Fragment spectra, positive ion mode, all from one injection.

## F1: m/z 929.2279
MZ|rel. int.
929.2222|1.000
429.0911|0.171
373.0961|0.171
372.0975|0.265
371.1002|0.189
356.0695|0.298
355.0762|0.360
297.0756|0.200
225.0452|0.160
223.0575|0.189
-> Reads as siloxane background ion. This scan alone may not settle the call. Confidence 0.93. It comes off at 14.1 min.

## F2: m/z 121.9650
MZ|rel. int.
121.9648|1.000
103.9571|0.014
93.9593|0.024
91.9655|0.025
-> Reads as inorganic or metal-containing ion. This scan alone may not settle the call. Confidence 0.77. It comes off at 14.3 min.

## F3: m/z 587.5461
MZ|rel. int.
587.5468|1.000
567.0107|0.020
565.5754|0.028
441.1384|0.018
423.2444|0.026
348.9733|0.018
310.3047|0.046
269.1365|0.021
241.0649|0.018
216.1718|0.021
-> Ion formula C36H72N2NaO2+; adduct and structure open. Another ion of the same compound would help confirm this. It comes off at 13.1 min.

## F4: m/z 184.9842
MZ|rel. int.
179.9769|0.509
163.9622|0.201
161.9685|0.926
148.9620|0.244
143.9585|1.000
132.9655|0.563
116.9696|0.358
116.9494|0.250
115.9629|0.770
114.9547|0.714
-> Reads as inorganic or metal-containing ion. Confidence 0.80. It comes off at 14.7 min.

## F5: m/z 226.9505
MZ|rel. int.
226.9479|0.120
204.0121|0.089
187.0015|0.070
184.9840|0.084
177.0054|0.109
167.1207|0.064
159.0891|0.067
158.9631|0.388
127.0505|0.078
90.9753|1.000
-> Likely salt cluster ion: C3H3O6Na4+. This scan alone may not settle the call. Confidence 0.95. It comes off at 14.6 min.

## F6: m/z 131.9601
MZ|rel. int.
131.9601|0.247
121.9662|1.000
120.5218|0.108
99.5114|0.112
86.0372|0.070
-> Reads as inorganic or metal-containing ion. This scan alone may not settle the call. Confidence 0.76. It comes off at 13.5 min.

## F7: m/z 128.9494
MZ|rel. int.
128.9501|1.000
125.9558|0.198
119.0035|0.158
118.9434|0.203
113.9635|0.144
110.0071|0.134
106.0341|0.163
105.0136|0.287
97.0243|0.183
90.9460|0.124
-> Ion formula probably C2H3Cl2O2+. This scan alone may not settle the call. Much of the strong signal is not assigned to this ion. It comes off at 14.9 min.

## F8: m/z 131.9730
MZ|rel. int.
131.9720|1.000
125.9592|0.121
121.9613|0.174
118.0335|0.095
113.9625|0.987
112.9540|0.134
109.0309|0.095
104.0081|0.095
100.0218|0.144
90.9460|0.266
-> Likely iron adduct ion: FeC2H6NO2+. This scan alone may not settle the call. Confidence 0.94. It comes off at 14.9 min.

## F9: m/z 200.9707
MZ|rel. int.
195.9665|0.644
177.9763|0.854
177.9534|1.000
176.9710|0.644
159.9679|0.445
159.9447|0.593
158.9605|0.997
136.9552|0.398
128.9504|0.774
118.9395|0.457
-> Reads as inorganic or metal-containing ion. Confidence 0.80. It comes off at 14.8 min.

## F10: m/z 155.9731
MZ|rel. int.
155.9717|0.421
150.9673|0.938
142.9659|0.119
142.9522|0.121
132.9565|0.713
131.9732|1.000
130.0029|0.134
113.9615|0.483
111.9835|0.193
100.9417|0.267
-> Reads as inorganic or metal-containing ion. Confidence 0.80. It comes off at 14.9 min.

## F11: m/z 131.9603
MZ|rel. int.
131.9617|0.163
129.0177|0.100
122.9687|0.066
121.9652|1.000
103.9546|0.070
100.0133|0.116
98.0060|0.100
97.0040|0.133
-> Likely aluminium adduct ion: AlH2O5Na+. Confidence 0.51. It comes off at 14.1 min.

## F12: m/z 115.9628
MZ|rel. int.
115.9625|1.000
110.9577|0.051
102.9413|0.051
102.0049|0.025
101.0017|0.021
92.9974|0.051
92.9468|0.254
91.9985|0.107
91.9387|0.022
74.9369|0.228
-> Reads as inorganic or metal-containing ion. This scan alone may not settle the call. Confidence 0.74. It comes off at 14.7 min.

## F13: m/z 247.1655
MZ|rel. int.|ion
245.1400|0.179|
206.1398|0.221|C10H16N5+
189.1141|0.098|C10H13N4+
174.1085|0.166|
165.9837|0.085|
165.1107|0.085|
158.0275|0.102|
129.0679|0.132|
125.0878|0.311|
124.0879|1.000|C6H10N3+
-> Ion formula C12H19N6+; adduct and structure open. This scan alone may not settle the call. Confidence 0.97. It comes off at 14.6 min.

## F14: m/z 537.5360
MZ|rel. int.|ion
537.5364|0.370|C34H69N2O2+ precursor
299.3051|0.150|C18H39N2O+
283.2833|0.227|
282.2794|1.000|C18H36NO+
281.2945|0.222|C18H37N2+
-> Tentatively N-[2-(hexadecanoylamino)ethyl]hexadecanamide, CCCCCCCCCCCCCCCC(=O)NCCNC(=O)CCCCCCCCCCCCCCC or a related isomer (C34H68N2O2, [M+H]+). Confidence 0.68. It comes off at 14.2 min.
Possible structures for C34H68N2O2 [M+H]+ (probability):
  N-[2-(hexadecanoylamino)ethyl]hexadecanamide, CCCCCCCCCCCCCCCC(=O)NCCNC(=O)CCCCCCCCCCCCCCC 68%
  other 32%

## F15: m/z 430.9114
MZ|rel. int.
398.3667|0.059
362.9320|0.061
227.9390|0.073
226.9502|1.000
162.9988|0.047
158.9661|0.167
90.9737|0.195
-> Reads as inorganic or metal-containing ion. Confidence 0.80. It comes off at 14.6 min.

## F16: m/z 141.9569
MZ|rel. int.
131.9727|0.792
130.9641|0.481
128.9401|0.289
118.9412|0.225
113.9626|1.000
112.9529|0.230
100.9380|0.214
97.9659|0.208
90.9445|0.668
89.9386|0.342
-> Reads as inorganic or metal-containing ion. Confidence 0.80. It comes off at 14.8 min.

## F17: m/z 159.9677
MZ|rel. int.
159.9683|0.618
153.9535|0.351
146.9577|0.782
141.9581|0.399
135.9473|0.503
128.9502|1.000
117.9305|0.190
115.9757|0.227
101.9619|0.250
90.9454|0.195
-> Likely calcium adduct ion: CaC4H3NO2Na+. Confidence 0.82. It comes off at 14.9 min.

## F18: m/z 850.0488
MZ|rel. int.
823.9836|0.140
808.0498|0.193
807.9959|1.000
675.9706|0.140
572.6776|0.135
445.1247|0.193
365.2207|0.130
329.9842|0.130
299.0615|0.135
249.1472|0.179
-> Losses from the precursor: C3H6 to 807.9959. No formula scored well. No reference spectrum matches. It comes off at 13.4 min.

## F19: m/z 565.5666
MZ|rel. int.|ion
565.5651|1.000|C36H73N2O2+ precursor
327.3378|0.168|C20H43N2O+
311.3170|0.113|
310.3110|0.530|C20H40NO+
309.3265|0.103|C20H41N2+
299.3079|0.237|
283.2793|0.157|
282.2791|0.545|C18H36NO+
281.2931|0.182|C18H37N2+
80.9467|0.033|
-> [M+H]+ of C36H72N2O2; probably N-[2-(hexadecanoylamino)ethyl]octadecanamide, CCCCCCCCCCCCCCCCCC(=O)NCCNC(=O)CCCCCCCCCCCCCCC or a near isomer. Confidence 0.72. It comes off at 13.1 min.
Possible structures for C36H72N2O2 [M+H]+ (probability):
  N-[2-(hexadecanoylamino)ethyl]octadecanamide, CCCCCCCCCCCCCCCCCC(=O)NCCNC(=O)CCCCCCCCCCCCCCC 72%
  other 28%

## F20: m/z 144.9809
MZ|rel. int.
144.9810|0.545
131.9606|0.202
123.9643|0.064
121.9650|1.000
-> Reads as inorganic or metal-containing ion. Confidence 0.80. It comes off at 14.1 min.

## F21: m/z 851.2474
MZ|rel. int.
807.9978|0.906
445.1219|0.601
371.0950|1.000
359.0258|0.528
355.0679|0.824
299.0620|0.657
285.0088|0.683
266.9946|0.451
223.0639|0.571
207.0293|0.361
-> Reads as siloxane background ion. This scan alone may not settle the call. Confidence 0.93. It comes off at 13.4 min.

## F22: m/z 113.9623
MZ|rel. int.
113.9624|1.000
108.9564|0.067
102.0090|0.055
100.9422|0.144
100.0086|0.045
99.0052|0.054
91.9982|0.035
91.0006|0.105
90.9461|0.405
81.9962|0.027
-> Likely iron adduct ion: FeC2H4NO+. This scan alone may not settle the call. Confidence 0.87. It comes off at 14.7 min.

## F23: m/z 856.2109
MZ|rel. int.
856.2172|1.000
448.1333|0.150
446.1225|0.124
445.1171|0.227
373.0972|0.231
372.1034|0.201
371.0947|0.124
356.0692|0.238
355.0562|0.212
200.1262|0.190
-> Ion formula probably C42H40NaO18+. The selected precursor is its M+1 isotope peak. Confidence 0.67. It comes off at 13.4 min.

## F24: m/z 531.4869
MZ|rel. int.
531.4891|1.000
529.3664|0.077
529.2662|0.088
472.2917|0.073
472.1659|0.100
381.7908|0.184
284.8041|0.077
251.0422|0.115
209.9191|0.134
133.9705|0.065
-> Ion formula C32H64N2NaO2+; adduct and structure open. Another ion of the same compound would help confirm this. It comes off at 13.3 min.

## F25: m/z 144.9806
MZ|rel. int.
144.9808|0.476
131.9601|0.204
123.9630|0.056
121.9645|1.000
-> Reads as inorganic or metal-containing ion. This scan alone may not settle the call. Confidence 0.76. It comes off at 14.6 min.

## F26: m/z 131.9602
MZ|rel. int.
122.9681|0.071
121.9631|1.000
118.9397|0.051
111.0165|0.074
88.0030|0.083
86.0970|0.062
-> Reads as inorganic or metal-containing ion. This scan alone may not settle the call. Confidence 0.75. It comes off at 13.7 min.

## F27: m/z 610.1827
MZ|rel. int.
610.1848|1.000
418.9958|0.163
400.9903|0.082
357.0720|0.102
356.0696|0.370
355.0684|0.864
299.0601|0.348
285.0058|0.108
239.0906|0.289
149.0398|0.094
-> Reads as siloxane background ion. Confidence 0.95. It comes off at 14.3 min.

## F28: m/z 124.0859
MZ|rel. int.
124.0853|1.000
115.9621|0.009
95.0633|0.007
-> Ion formula probably C6H10N3+. This scan alone may not settle the call. It comes off at 13.3 min.

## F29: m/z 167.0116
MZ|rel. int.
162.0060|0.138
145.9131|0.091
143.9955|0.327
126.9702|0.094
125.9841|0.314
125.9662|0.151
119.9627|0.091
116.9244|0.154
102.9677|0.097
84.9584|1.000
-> Reads as inorganic or metal-containing ion. Confidence 0.80. It comes off at 14.8 min.

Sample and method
Organism: Citrus sinensis
MS platform: maXis 4G
Strain: Valencia orange
Extract: ethanol
Material: leaf
Title: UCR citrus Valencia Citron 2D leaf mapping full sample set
